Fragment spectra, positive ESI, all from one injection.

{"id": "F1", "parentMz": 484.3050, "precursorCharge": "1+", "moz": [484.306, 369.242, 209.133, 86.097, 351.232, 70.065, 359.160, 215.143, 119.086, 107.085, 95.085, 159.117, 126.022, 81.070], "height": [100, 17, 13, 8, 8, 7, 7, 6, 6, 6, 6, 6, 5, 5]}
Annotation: Best ion formula, uncertain: C29H42NO5+. This ion alone may not settle the call. Confidence 0.78. Retention 209 s.
Peaks: 70.065 C4H8N+; 81.070 C6H9+; 86.097 C5H12N+; 95.085 C7H11+; 107.085 C8H11+; 119.086 C9H11+; 159.117 C12H15+; 209.133 C16H17+; 215.143 C15H19O+; 351.232 C24H31O2+; 369.242 C24H33O3+; 484.306 C29H42NO5+ (precursor)

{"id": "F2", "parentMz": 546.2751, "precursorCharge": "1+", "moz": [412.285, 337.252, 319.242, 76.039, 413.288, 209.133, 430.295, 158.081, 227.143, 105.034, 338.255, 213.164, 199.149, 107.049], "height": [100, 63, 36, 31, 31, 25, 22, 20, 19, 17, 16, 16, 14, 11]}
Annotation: [M+H]+ of C26H43NO9S; a weak lead is CC(CCC(=O)NCC(=O)O)C1CCC2C3C(O)CC4CC(OS(=O)(=O)O)CCC4(C)C3CC(O)C12C or something close to it. Likely class: Steroids and steroid derivatives. Confidence 0.52. Retention 209 s.
Peaks: 76.039 C2H6NO2+; 105.034 C7H5O+; 107.049 C7H7O+; 158.081 C7H12NO3+; 199.149 C15H19+; 209.133 C16H17+; 213.164 C16H21+; 227.143 C16H19O+; 319.242 C24H31+; 337.252 C24H33O+; 412.285 C23H40O6+•
Possible structures for C26H43NO9S [M+H]+ (probability): CC(CCC(=O)NCC(=O)O)C1CCC2C3C(O)CC4CC(OS(=O)(=O)O)CCC4(C)C3CC(O)C12C: 0.20; CC(CCC(=O)NCC(=O)O)C1CCC2C3C(OS(=O)(=O)O)CC4CC(O)CCC4(C)C3CC(O)C12C: 0.06; something else: 0.74

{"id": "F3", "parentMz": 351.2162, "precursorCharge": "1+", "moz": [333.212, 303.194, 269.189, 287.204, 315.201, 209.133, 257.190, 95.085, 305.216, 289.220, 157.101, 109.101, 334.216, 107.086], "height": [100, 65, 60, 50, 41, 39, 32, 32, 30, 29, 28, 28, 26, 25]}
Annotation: By mass alone: 157.101 C12H13+, 109.101 C8H13+, 107.086 C8H11+, 95.085 C7H11+. Retention 210 s.

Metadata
Organism or sample type: Mus musculus
Instrument: Q-Exactive
Preparation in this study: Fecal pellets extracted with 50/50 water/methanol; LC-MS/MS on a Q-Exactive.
Sample: extract: 50/50 water/methanol; setting: On counter; time: collection 10; material: feces; cage: 7; treatment: room air control; genotype: LDLR knockout; dose: 6 weeks; latitude and longitude as deposited: 32.84 N, 117.26 W; medium: high-fat diet
Title: Mouse Fecal Metabolites
MassIVE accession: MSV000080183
